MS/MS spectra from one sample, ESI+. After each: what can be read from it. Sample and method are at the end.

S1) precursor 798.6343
	796.6246 | 5
	796.5304 | 12
	795.5907 | 8
	655.5760 | 4 C40H80O4P+
	590.5543 | 5
	459.2431 | 7
	185.0763 | 8
	184.0738 | 100
	164.0088 | 5 C4H7NO4P+
	146.9817 | 5
Call: Likely the lipid PC O-38:3 (C46H88NO7P, [M+H]+). Estimated probability 0.74. Elutes at 11.8 min.

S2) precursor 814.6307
	814.6262 | 12 C46H89NO8P+ precursor
	606.5613 | 7 C35H77NO4P+
	605.5614 | 7
	552.9883 | 5
	350.2270 | 6
	239.2004 | 6 C15H27O2+
	207.9946 | 17
	184.0758 | 100
	162.9524 | 7
	95.0876 | 5
Call: C46H89NO8P+; most likely C46H88NO8P as [M+H]+. No structure assigned. Class: Glycerophospholipids. Estimated probability 0.74. Elutes at 11.8 min.

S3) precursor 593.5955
	593.6000 | 8 C38H77N2O2+ precursor
	409.2230 | 8
	337.2357 | 7
	327.3316 | 9
	311.3111 | 28
	310.3087 | 100 C20H40NO+
	309.3274 | 17 C20H41N2+
	307.1685 | 8
	162.1011 | 7
	109.0643 | 7 C7H9O+
Call: Tentatively CCCCCCCCCCCCCCCCCC(=O)NCCNC(=O)CCCCCCCCCCCCCCCCC or a related isomer (C38H76N2O2, [M+H]+). This scan alone may not settle the call. Estimated probability 0.53. Elutes at 11.9 min.
Structure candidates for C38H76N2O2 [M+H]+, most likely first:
- 53% CCCCCCCCCCCCCCCCCC(=O)NCCNC(=O)CCCCCCCCCCCCCCCCC
- 47% other

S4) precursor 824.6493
	824.6518 | 19 C48H91NO7P+ precursor
	822.6175 | 12
	822.5457 | 8
	821.6270 | 9
	765.5729 | 7 C45H82O7P+
	763.5588 | 7
	615.5602 | 7
	204.0047 | 7 C6H7NO5P+
	185.0925 | 7 C6H18O4P+
	184.0729 | 100
Call: Tentatively the lipid PC O-40:4 (C48H90NO7P, [M+H]+). Estimated probability 0.57. Elutes at 12.1 min.

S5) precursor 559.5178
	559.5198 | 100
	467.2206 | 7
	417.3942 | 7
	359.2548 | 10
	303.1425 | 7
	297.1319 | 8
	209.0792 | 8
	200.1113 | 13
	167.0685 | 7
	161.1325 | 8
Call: Ion formula C34H68N2NaO2+; adduct and structure open. This ion alone may not settle the call. Elutes at 12.1 min.

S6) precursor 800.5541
	800.5533 | 22 C45H80NNaO7P+ precursor
	798.6384 | 7
	798.5261 | 14
	797.5145 | 14
	796.5201 | 15
	757.5089 | 10 C43H75NaO7P+
	592.5602 | 5
	184.0752 | 100
	167.9827 | 7
	164.0098 | 15
Call: Tentative composition C45H80NNaO7P+. This ion alone may not settle the call. Estimated probability 0.66. Elutes at 12.3 min.

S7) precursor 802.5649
	802.5696 | 18 C47H81NO7P+ precursor
	800.5449 | 16
	760.5327 | 11 C44H75NO7P+
	361.2701 | 13 C23H37O3+
	184.0730 | 100
	142.1232 | 10 C8H16NO+
	140.0834 | 10
	139.0784 | 15
	138.1023 | 23
	137.1070 | 12
Call: Tentative composition C47H81NO7P+. Elutes at 13.0 min.

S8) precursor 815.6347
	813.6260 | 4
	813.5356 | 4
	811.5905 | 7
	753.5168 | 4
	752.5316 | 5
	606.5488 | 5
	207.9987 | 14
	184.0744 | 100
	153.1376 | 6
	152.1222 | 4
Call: Tentatively the lipid PC 38:2 (C46H88NO8P, [M+H]+). The selected precursor is its M+1 isotope peak. Estimated probability 0.66. Elutes at 13.1 min.

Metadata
Organism: Homo sapiens
Acquired on: maXis
Run details: a blank or control run
Material: sputum
Extract: ethyl acetate and methanol
Clinical group: cystic fibrosis
Method: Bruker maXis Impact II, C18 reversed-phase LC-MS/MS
Study: Longitudinal CF Sputum Samples
Accession: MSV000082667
